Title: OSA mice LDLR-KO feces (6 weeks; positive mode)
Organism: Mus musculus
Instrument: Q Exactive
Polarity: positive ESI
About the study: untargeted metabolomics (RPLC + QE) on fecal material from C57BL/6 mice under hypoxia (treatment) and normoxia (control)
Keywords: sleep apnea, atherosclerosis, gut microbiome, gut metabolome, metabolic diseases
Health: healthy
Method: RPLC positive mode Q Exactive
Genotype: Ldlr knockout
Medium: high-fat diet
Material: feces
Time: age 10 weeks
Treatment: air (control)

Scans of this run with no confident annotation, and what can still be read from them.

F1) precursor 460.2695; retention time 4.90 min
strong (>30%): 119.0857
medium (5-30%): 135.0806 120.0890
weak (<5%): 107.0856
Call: Fragments with one fitting formula: 119.0857 C9H11+. Formula: undetermined. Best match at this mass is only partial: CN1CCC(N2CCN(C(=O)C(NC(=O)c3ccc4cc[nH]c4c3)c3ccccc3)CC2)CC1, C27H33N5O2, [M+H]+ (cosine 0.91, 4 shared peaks).

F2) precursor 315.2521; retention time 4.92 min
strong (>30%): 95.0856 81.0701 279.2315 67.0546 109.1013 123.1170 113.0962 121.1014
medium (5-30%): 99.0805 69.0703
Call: C18H35O4+; most likely C18H34O4 as [M+H]+. No structure assigned. Class: Fatty Acyls. Estimated probability 0.93.
Assigned peaks: 279.2315 C18H31O2+ loss of 2 H2O; 123.1170 C9H15+; 121.1014 C9H13+; 113.0962 C7H13O+; 109.1013 C8H13+; 99.0805 C6H11O+; 95.0856 C7H11+; 81.0701 C6H9+; 69.0703 C5H9+; 67.0546 C5H7+

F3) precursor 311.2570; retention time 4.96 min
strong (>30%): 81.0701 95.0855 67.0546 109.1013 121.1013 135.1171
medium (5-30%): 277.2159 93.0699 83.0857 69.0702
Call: Ion formula C19H35O3+; adduct and structure open. A better scan would help confirm this. Estimated probability 0.98.
Assigned peaks: 277.2159 C18H29O2+ loss of CH6O; 135.1171 C10H15+; 121.1013 C9H13+; 109.1013 C8H13+; 95.0855 C7H11+; 93.0699 C7H9+; 83.0857 C6H11+; 81.0701 C6H9+; 69.0702 C5H9+; 67.0546 C5H7+

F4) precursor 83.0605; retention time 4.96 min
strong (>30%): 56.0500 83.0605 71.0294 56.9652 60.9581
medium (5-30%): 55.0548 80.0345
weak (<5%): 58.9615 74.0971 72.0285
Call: Tentatively Fomepizole, Cc1cn[nH]c1 (C4H6N2, [M+H]+).

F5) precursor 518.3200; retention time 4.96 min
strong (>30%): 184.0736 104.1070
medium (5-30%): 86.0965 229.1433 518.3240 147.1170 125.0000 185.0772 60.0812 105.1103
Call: C26H49NO7P+; most likely C26H48NO7P as [M+H]+. No structure assigned. Class: Glycerophospholipids. Estimated probability 0.87.
Assigned peaks: 518.3240 C26H49NO7P+ (precursor); 229.1433 C12H21O4+; 184.0736 C5H15NO4P+; 147.1170 C11H15+; 125.0000 C2H6O4P+; 104.1070 C5H14NO+; 86.0965 C5H12N+; 60.0812 C3H10N+

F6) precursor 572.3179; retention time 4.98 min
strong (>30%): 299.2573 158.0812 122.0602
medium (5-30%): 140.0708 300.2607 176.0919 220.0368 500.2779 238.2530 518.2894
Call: Losses from the precursor: 3 H2O to 518.2894. Formula: undetermined. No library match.

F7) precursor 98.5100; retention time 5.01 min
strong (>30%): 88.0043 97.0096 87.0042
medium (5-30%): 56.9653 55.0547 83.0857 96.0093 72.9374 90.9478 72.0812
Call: Formula: undetermined. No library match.

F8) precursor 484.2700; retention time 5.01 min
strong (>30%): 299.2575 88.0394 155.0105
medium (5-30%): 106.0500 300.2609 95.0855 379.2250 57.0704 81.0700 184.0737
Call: A weak lead: LPS 15:0, C21H42NO9P, [M+H]+. A better scan would help confirm this. Estimated probability 0.70.
Assigned peaks: 379.2250 C18H36O6P+; 299.2575 C18H35O3+; 184.0737 C5H15NO4P+; 155.0105 C3H8O5P+; 106.0500 C3H8NO3+; 95.0855 C7H11+; 88.0394 C3H6NO2+; 81.0700 C6H9+; 57.0704 C4H9+

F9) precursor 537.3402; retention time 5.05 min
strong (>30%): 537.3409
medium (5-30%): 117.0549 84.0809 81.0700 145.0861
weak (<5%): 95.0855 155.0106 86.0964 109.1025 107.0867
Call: Fragments with one fitting formula: 117.0549 C5H9O3+, 109.1025 C8H13+, 107.0867 C8H11+, 95.0855 C7H11+, 86.0964 C5H12N+, 84.0809 C5H10N+, 81.0700 C6H9+. Formula: undetermined. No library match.

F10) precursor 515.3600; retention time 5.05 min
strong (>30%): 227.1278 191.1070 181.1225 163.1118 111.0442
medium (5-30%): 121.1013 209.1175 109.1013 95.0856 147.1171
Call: Fragments with one fitting formula: 147.1171 C11H15+, 121.1013 C9H13+, 109.1013 C8H13+, 95.0856 C7H11+. Formula: undetermined. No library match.

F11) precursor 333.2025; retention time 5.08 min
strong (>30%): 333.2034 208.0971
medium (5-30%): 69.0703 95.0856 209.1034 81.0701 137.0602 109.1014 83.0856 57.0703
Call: Ion formula probably C18H30NaO4+. Estimated probability 0.59.
Assigned peaks: 333.2034 C18H30NaO4+ (precursor); 137.0602 C8H9O2+; 109.1014 C8H13+; 95.0856 C7H11+; 83.0856 C6H11+; 81.0701 C6H9+; 69.0703 C5H9+; 57.0703 C4H9+

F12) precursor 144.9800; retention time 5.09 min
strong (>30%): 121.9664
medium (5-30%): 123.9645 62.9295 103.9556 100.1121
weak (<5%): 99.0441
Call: Likely inorganic or metal-containing ion. Estimated probability 0.80.

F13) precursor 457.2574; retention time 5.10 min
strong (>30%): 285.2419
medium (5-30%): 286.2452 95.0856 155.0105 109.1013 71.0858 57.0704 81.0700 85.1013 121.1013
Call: A weak lead: LPG 14:0, C20H41O9P, [M+H]+. Estimated probability 0.58.
Assigned peaks: 285.2419 C17H33O3+; 155.0105 C3H8O5P+; 121.1013 C9H13+; 109.1013 C8H13+; 95.0856 C7H11+; 85.1013 C6H13+; 81.0700 C6H9+; 71.0858 C5H11+; 57.0704 C4H9+

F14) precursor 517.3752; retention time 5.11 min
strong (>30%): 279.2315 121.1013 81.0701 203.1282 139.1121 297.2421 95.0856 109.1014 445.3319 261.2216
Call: Fragments with one fitting formula: 121.1013 C9H13+, 109.1014 C8H13+, 95.0856 C7H11+, 81.0701 C6H9+. Formula: undetermined. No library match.

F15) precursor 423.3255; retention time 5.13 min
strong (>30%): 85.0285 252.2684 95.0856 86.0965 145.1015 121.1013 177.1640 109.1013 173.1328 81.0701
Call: Fragments with one fitting formula: 173.1328 C13H17+, 145.1015 C11H13+, 121.1013 C9H13+, 109.1013 C8H13+, 95.0856 C7H11+, 86.0965 C5H12N+, 85.0285 C4H5O2+, 81.0701 C6H9+. Formula: undetermined. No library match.

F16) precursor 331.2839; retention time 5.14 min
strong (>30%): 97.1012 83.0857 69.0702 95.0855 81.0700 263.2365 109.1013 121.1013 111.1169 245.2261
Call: [M+H]+ of C19H38O4; a weak lead is methyl 10,18-dihydroxyoctadecanoate, COC(=O)CCCCCCCCC(O)CCCCCCCCO or something close to it. Class: Fatty Acyls. Estimated probability 0.51.
Possible structures for C19H38O4 [M+H]+ (probability): methyl 9,18-dihydroxyoctadecanoate, COC(=O)CCCCCCCC(O)CCCCCCCCCO 0.18; methyl 10,18-dihydroxyoctadecanoate, COC(=O)CCCCCCCCC(O)CCCCCCCCO 0.16; methyl 9,10-dihydroxyoctadecanoate, CCCCCCCCC(O)C(O)CCCCCCCC(=O)OC 0.04; not listed 0.62
Assigned peaks: 263.2365 C18H31O+ loss of CH8O3; 245.2261 C18H29+ loss of CH10O4; 121.1013 C9H13+; 111.1169 C8H15+; 109.1013 C8H13+; 97.1012 C7H13+; 95.0855 C7H11+; 83.0857 C6H11+; 81.0700 C6H9+; 69.0702 C5H9+

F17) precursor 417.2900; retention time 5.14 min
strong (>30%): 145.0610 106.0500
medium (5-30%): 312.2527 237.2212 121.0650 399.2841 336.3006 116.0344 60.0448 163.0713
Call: Fragments with one fitting formula: 116.0344 C4H6NO3+, 106.0500 C3H8NO3+, 60.0448 C2H6NO+. Formula: undetermined. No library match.

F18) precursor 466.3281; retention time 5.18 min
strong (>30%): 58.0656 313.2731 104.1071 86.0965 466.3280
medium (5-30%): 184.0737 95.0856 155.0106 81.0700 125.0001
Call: A weak lead: LPC O-15:1, C23H48NO6P, [M+H]+. Estimated probability 0.56.
Assigned peaks: 466.3280 C23H49NO6P+ (precursor); 313.2731 C19H37O3+; 184.0737 C5H15NO4P+; 155.0106 C3H8O5P+; 125.0001 C2H6O4P+; 104.1071 C5H14NO+; 95.0856 C7H11+; 86.0965 C5H12N+; 81.0700 C6H9+; 58.0656 C3H8N+

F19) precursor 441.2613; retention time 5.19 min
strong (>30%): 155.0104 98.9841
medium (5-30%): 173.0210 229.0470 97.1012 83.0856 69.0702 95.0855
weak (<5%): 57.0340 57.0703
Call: A weak lead: LPG O-14:1, C20H41O8P, [M+H]+. Estimated probability 0.62.
Assigned peaks: 229.0470 C6H14O7P+; 173.0210 C3H10O6P+; 155.0104 C3H8O5P+; 98.9841 H4O4P+; 97.1012 C7H13+; 95.0855 C7H11+; 83.0856 C6H11+; 69.0702 C5H9+; 57.0703 C4H9+; 57.0340 C3H5O+

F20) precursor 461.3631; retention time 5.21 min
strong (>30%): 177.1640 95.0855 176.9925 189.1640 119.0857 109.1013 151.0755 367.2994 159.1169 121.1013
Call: Fragments with one fitting formula: 159.1169 C12H15+, 121.1013 C9H13+, 119.0857 C9H11+, 109.1013 C8H13+, 95.0855 C7H11+. Formula: undetermined. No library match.

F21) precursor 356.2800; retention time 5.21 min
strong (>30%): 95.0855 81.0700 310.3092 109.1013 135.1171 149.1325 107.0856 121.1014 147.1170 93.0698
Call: Fragments with one fitting formula: 149.1325 C11H17+, 147.1170 C11H15+, 135.1171 C10H15+, 121.1014 C9H13+, 109.1013 C8H13+, 107.0856 C8H11+, 95.0855 C7H11+, 93.0698 C7H9+, 81.0700 C6H9+. Formula: undetermined. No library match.

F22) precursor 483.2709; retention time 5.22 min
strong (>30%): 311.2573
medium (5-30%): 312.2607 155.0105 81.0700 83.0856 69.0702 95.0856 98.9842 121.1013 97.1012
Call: C22H44O9P+; most likely C22H43O9P as [M+H]+. No structure assigned. Class: Glycerophospholipids. Estimated probability 0.90.
Assigned peaks: 311.2573 C19H35O3+; 155.0105 C3H8O5P+; 121.1013 C9H13+; 98.9842 H4O4P+; 97.1012 C7H13+; 95.0856 C7H11+; 83.0856 C6H11+; 81.0700 C6H9+; 69.0702 C5H9+

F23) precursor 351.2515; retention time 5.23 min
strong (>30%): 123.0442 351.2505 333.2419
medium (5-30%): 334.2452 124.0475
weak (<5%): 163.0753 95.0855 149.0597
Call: C19H36NaO4+; most likely C19H36O4 as [M+Na]+. No structure assigned. This ion alone may not settle the call. Estimated probability 0.88.
Assigned peaks: 351.2505 C19H36NaO4+ (precursor); 333.2419 C19H34NaO3+ loss of H2O; 123.0442 C7H7O2+; 95.0855 C7H11+

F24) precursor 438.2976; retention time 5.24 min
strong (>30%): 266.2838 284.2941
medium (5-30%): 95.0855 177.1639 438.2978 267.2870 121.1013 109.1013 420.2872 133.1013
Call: Probably LPE O-16:1, C21H44NO6P, as [M+H]+. Estimated probability 0.88.
Assigned peaks: 438.2978 C21H45NO6P+ (precursor); 420.2872 C21H43NO5P+ loss of H2O; 284.2941 C18H38NO+; 266.2838 C18H36N+; 177.1639 C13H21+; 133.1013 C10H13+; 121.1013 C9H13+; 109.1013 C8H13+; 95.0855 C7H11+

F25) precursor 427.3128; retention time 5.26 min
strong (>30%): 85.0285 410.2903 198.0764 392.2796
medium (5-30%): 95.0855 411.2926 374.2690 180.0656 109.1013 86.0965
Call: Ion formula probably C23H43N2O5+. This ion alone may not settle the call. Estimated probability 0.54.
Assigned peaks: 410.2903 C23H40NO5+ loss of NH3; 392.2796 C23H38NO4+ loss of H2O + NH3; 374.2690 C23H36NO3+ loss of 2 H2O + NH3; 198.0764 C9H12NO4+; 180.0656 C9H10NO3+; 109.1013 C8H13+; 95.0855 C7H11+; 86.0965 C5H12N+; 85.0285 C4H5O2+

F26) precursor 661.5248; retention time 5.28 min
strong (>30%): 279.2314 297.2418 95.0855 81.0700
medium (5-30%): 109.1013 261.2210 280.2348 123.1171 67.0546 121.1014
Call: Ranked ion formulas (unconfirmed): C37H73O9+ 0.50. Top candidate: [M+H]+ of C37H72O9. Assuming C37H73O9+: main product ions: 297.2418 C18H33O3+, 279.2314 C18H31O2+, 261.2210 C18H29O+, 123.1171 C9H15+, 121.1014 C9H13+, 109.1013 C8H13+, 95.0855 C7H11+, 81.0700 C6H9+, 67.0546 C5H7+. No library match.

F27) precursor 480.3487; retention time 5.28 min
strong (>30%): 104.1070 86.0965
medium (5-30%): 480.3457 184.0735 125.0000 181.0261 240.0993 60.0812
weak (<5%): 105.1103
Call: C24H51NO6P+; most likely C24H50NO6P as [M+H]+. No structure assigned. A better scan would help confirm this. Estimated probability 0.71.
Assigned peaks: 480.3457 C24H51NO6P+ (precursor); 240.0993 C8H19NO5P+; 184.0735 C5H15NO4P+; 181.0261 C5H10O5P+; 125.0000 C2H6O4P+; 104.1070 C5H14NO+; 86.0965 C5H12N+; 60.0812 C3H10N+

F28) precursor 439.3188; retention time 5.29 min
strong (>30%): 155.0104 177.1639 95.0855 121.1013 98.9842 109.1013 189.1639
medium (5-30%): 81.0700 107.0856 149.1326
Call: Ion formula C29H43O3+; adduct and structure open. A better scan would help confirm this. Estimated probability 0.97.
Assigned peaks: 189.1639 C14H21+; 177.1639 C13H21+; 149.1326 C11H17+; 121.1013 C9H13+; 109.1013 C8H13+; 107.0856 C8H11+; 95.0855 C7H11+; 81.0700 C6H9+

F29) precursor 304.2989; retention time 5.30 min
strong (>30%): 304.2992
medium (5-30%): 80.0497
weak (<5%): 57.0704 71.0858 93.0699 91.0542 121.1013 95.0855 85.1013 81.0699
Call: Ion formula probably C21H38N+. A better scan would help confirm this. Estimated probability 0.82.
Assigned peaks: 304.2992 C21H38N+ (precursor); 121.1013 C9H13+; 95.0855 C7H11+; 93.0699 C7H9+; 91.0542 C7H7+; 85.1013 C6H13+; 81.0699 C6H9+; 80.0497 C5H6N+; 71.0858 C5H11+; 57.0704 C4H9+

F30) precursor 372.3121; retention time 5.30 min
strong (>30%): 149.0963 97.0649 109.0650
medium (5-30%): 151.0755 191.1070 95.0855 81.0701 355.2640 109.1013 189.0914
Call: Ion formula probably C21H42NO4+. Estimated probability 0.59.
Assigned peaks: 191.1070 C12H15O2+; 151.0755 C9H11O2+; 149.0963 C10H13O+; 109.1013 C8H13+; 109.0650 C7H9O+; 97.0649 C6H9O+; 95.0855 C7H11+; 81.0701 C6H9+

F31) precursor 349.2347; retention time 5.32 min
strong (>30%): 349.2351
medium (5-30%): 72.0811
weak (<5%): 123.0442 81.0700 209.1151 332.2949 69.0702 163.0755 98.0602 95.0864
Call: Fragments with one fitting formula: 95.0864 C7H11+, 81.0700 C6H9+, 72.0811 C4H10N+, 69.0702 C5H9+. Formula: undetermined. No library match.

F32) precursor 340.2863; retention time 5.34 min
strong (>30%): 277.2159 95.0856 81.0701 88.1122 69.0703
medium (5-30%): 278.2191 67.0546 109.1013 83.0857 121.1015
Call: Ion formula C20H38NO3+; adduct and structure open. A better scan would help confirm this. Estimated probability 0.92.
Assigned peaks: 277.2159 C18H29O2+ loss of C2H9NO; 121.1015 C9H13+; 109.1013 C8H13+; 95.0856 C7H11+; 88.1122 C5H14N+; 83.0857 C6H11+; 81.0701 C6H9+; 69.0703 C5H9+; 67.0546 C5H7+

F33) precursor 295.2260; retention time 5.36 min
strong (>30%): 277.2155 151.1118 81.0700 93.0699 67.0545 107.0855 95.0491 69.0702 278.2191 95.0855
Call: C18H31O3+; most likely C18H30O3 as [M+H]+. No structure assigned. Class: Fatty Acyls. Estimated probability 0.99.
Assigned peaks: 277.2155 C18H29O2+ loss of H2O; 151.1118 C10H15O+; 107.0855 C8H11+; 95.0855 C7H11+; 95.0491 C6H7O+; 93.0699 C7H9+; 81.0700 C6H9+; 69.0702 C5H9+; 67.0545 C5H7+

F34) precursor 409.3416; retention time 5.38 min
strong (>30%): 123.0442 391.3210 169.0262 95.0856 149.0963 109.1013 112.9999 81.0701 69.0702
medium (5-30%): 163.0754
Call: Fragments with one fitting formula: 109.1013 C8H13+, 95.0856 C7H11+, 81.0701 C6H9+, 69.0702 C5H9+. Formula: undetermined. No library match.
